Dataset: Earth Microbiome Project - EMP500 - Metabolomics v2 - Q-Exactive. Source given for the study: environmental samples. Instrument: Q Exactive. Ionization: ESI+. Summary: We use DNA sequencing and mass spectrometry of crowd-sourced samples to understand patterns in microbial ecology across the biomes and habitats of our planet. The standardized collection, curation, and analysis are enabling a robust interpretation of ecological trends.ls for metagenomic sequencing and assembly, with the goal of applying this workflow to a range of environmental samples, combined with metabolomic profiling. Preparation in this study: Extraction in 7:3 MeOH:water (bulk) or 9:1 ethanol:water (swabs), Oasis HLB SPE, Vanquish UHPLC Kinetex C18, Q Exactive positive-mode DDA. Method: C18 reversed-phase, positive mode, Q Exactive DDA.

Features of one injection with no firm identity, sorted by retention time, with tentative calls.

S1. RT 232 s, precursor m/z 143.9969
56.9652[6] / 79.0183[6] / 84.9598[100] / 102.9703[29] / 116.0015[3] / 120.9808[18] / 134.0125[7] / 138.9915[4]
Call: Probably not a sample metabolite as such: calcium adduct ion, CaC4H5N2Na+. Estimated probability 0.80.

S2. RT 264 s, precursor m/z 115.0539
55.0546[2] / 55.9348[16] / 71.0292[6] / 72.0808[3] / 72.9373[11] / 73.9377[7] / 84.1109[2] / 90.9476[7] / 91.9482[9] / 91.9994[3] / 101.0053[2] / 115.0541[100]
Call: Likely inorganic or metal-containing ion. This scan alone may not settle the call. Estimated probability 0.78.

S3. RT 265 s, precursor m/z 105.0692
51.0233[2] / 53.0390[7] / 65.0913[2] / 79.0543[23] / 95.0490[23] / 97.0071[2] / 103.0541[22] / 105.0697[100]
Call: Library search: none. No confident formula. Low-mass fragments fit 103.0541 C8H7+, 79.0543 C6H7+, 53.0390 C4H5+, 51.0233 C4H3+.

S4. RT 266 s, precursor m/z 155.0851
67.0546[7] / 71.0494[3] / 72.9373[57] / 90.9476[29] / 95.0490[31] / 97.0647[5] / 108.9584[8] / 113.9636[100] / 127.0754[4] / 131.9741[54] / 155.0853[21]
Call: Tentative composition C12H11+. Possibly formed in the source. Much of the strong signal is not assigned to this ion.

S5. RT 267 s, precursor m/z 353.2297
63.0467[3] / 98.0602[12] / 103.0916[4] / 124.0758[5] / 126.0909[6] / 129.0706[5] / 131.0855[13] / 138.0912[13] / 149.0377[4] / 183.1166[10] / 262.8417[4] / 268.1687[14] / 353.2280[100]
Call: Tentative composition C18H34NaO5+. This scan alone may not settle the call.

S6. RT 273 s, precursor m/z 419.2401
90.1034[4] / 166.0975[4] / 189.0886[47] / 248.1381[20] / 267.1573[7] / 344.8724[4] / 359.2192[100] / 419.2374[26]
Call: Tentative composition C22H36NaO6+. Estimated probability 0.81.
Assigned peaks: m/z 189.0886 C10H14NaO2+; m/z 267.1573 C13H24NaO4+; m/z 359.2192 C20H32NaO4+; m/z 419.2374 C22H36NaO6+ (precursor)

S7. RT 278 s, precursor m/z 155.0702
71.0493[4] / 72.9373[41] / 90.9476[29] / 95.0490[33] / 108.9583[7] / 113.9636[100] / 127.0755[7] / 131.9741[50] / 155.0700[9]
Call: The ion is C8H11O3+. Much of the strong signal is not assigned to this ion.

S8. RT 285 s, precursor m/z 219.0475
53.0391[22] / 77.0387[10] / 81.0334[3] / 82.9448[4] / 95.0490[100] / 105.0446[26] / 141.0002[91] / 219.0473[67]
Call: [M+H]+ of C12H10O2S, probably Diphenylsulfone, O=S(=O)(c1ccccc1)c1ccccc1. Likely class: Benzene and substituted derivatives. Estimated probability 0.90.
Structure candidates for C12H10O2S [M+H]+, most likely first: 90% Diphenylsulfone, O=S(=O)(c1ccccc1)c1ccccc1; 10% other
Assigned peaks: m/z 53.0391 C4H5+; m/z 77.0387 C6H5+ phenyl; m/z 95.0490 C6H7O+; m/z 141.0002 C6H5O2S+ (piece *S(=O)(=O)c1ccccc1); m/z 219.0473 C12H11O2S+ (precursor)

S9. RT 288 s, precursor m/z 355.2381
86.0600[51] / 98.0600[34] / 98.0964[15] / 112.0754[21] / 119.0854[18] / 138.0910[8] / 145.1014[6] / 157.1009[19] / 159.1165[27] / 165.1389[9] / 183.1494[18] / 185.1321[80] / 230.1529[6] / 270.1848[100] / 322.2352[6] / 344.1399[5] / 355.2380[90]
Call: Tentative composition C22H31N2O2+. Estimated probability 0.82.
Assigned peaks: m/z 86.0600 C4H8NO+; m/z 98.0600 C5H8NO+; m/z 98.0964 C6H12N+; m/z 112.0754 C6H10NO+; m/z 119.0854 C9H11+; m/z 138.0910 C8H12NO+; m/z 145.1014 C11H13+; m/z 157.1009 C12H13+; m/z 159.1165 C12H15+; m/z 165.1389 C10H17N2+; m/z 183.1494 C10H19N2O+; m/z 185.1321 C14H17+; m/z 230.1529 C15H20NO+; m/z 270.1848 C18H24NO+; m/z 355.2380 C22H31N2O2+ (precursor)

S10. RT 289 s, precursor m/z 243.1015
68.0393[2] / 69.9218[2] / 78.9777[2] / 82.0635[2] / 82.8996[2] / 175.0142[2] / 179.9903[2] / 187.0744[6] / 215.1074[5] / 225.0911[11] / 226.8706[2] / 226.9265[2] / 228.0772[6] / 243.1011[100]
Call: C15H15O3+; most likely C15H14O3 as [M+H]+. No structure assigned. Estimated probability 0.84.
Structure candidates for C15H14O3 [M+H]+, most likely first: 32% Dunnione, (S)-, CC1OC2=C(C(=O)C(=O)c3ccccc32)C1(C)C; 68% other
Assigned peaks: m/z 187.0744 C12H11O2+; m/z 215.1074 C14H15O2+; m/z 225.0911 C15H13O2+; m/z 228.0772 C14H12O3+•; m/z 243.1011 C15H15O3+ (precursor)

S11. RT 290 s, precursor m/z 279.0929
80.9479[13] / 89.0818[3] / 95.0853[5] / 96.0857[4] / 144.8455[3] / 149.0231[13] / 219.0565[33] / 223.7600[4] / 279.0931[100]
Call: The ion is C18H16OP+.

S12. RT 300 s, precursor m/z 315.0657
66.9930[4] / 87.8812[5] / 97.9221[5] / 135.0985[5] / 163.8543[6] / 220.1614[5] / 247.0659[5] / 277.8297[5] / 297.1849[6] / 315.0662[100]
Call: The ion is C15H16NaO4S+. This ion alone may not settle the call.

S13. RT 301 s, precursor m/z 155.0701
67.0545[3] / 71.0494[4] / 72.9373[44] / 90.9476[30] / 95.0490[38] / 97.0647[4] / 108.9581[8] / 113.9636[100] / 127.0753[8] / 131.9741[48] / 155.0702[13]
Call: The ion is C8H11O3+. Much of the strong signal is not assigned to this ion.

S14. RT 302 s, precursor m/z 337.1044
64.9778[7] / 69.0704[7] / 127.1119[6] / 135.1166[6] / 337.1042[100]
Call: Tentative composition C18H18NaO5+. This scan alone may not settle the call. Estimated probability 0.76.
Assigned peaks: m/z 69.0704 C5H9+; m/z 135.1166 C10H15+; m/z 337.1042 C18H18NaO5+ (precursor)

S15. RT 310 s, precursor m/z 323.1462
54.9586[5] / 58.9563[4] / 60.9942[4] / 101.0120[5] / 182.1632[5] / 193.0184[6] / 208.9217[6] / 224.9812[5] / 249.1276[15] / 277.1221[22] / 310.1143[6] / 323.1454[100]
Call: Tentative composition C15H24NaO6+. This scan alone may not settle the call.

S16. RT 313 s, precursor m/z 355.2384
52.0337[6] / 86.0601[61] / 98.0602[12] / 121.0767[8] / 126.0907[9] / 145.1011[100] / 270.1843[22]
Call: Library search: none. Candidate ion formulas, none certain: C22H31N2O2+ (75% of fragment height). Low-mass fragments fit 145.1011 C11H13+, 98.0602 C5H8NO+, 86.0601 C4H8NO+.

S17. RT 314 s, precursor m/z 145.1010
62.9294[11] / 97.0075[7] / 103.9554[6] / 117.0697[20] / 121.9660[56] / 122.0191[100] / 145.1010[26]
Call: The ion is C11H13+. This scan alone may not settle the call. Much of the strong signal is not assigned to this ion.

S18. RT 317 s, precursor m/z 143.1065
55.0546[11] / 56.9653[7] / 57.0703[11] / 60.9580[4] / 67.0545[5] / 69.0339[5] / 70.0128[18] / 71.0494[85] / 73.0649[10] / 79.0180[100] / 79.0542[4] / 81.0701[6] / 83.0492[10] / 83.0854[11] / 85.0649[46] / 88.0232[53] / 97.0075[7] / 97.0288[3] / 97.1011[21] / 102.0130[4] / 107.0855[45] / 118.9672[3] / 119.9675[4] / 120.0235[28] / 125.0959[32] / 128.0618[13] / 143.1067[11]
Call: C8H15O2+; most likely C8H14O2 as [M+H]+. No structure assigned. Estimated probability 0.83.
Assigned peaks: m/z 55.0546 C4H7+; m/z 57.0703 C4H9+; m/z 67.0545 C5H7+; m/z 69.0339 C4H5O+; m/z 71.0494 C4H7O+; m/z 73.0649 C4H9O+; m/z 81.0701 C6H9+; m/z 83.0492 C5H7O+; m/z 83.0854 C6H11+; m/z 85.0649 C5H9O+; m/z 97.1011 C7H13+; m/z 107.0855 C8H11+; m/z 125.0959 C8H13O+; m/z 143.1067 C8H15O2+ (precursor)

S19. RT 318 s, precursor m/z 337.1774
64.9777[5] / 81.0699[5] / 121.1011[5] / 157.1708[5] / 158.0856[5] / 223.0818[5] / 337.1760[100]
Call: Tentative composition C20H26NaO3+. This ion alone may not settle the call.
